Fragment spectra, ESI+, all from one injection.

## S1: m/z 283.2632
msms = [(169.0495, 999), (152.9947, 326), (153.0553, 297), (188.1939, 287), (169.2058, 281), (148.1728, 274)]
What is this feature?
Ion formula probably C18H35O2+. It comes off at 55 s.

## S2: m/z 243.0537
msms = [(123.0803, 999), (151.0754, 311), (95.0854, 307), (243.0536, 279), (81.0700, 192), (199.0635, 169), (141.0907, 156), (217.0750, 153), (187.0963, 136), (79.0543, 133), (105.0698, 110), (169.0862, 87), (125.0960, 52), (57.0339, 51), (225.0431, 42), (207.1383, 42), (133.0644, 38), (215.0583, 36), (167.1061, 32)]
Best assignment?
Losses from the precursor: CO2 to 199.0635. Fragments with one fitting formula: 151.0754 C9H11O2+, 123.0803 C8H11O+, 105.0698 C8H9+, 95.0854 C7H11+, 81.0700 C6H9+, 79.0543 C6H7+, 57.0339 C3H5O+. Formula: undetermined. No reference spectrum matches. It comes off at 144 s.

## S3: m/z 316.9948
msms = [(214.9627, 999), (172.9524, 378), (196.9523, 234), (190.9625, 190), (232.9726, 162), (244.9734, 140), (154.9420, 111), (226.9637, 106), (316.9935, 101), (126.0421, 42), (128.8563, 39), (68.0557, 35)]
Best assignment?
Reads as inorganic or metal-containing ion. (p = 0.80). It comes off at 20 s.

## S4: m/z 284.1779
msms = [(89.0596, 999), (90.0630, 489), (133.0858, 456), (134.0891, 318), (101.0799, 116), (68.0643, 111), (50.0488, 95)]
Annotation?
Tentatively Hexaethylene glycol, OCCOCCOCCOCCOCCOCCO (C12H26O7, [M+H]+). The selected precursor is its M+1 isotope peak. (p = 0.61). It comes off at 88 s.

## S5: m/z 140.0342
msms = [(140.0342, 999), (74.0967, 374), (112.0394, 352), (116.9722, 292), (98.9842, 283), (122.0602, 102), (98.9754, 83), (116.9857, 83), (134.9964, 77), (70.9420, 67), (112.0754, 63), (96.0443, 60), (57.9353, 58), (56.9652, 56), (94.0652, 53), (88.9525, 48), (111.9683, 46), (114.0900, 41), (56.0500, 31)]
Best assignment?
Ion C6H6NO3+, likely [M+H]+ of C6H5NO3; structure open. It comes off at 25 s.

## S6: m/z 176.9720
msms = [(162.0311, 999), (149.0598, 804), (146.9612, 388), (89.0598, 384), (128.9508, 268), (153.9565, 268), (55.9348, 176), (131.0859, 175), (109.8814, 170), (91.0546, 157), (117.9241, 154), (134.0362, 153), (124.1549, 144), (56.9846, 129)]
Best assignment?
Losses from the precursor: CH2O to 146.9612. Formula: undetermined. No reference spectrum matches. It comes off at 48 s.

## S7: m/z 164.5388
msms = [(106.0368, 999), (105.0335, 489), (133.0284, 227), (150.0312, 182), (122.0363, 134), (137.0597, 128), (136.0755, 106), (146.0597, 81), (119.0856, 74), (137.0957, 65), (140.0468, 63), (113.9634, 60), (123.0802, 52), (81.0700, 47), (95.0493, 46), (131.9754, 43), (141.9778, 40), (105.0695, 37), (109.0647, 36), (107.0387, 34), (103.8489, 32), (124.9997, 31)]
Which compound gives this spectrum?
Formula: undetermined. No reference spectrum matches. It comes off at 50 s.

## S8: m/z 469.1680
msms = [(469.1676, 999, "precursor"), (232.0706, 255, "C11H13NaO4+•"), (185.0422, 112, "C6H10NaO5+"), (438.1499, 70, "C19H27NaO10+•"), (113.0214, 62, "C3H6NaO3+"), (177.9857, 61), (201.0372, 60, "C6H10NaO6+"), (327.3134, 56), (59.0787, 52), (82.9855, 46)]
Best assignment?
Tentatively COc1cc(C=CCO)cc(OC)c1OC(CO)COC1OC(CO)C(O)C(O)C1O or a related isomer (C20H30O11, [M+Na]+). Likely class: Organooxygen compounds. A better scan would help confirm this. (p = 0.57). It comes off at 150 s.
Structure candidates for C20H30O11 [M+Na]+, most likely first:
- COc1cc(C=CCO)cc(OC)c1OC(CO)COC1OC(CO)C(O)C(O)C1O: 0.57
- not listed: 0.43

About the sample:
Acquired on: Q Exactive
Method: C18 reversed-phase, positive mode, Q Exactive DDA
Run type: blank
Study: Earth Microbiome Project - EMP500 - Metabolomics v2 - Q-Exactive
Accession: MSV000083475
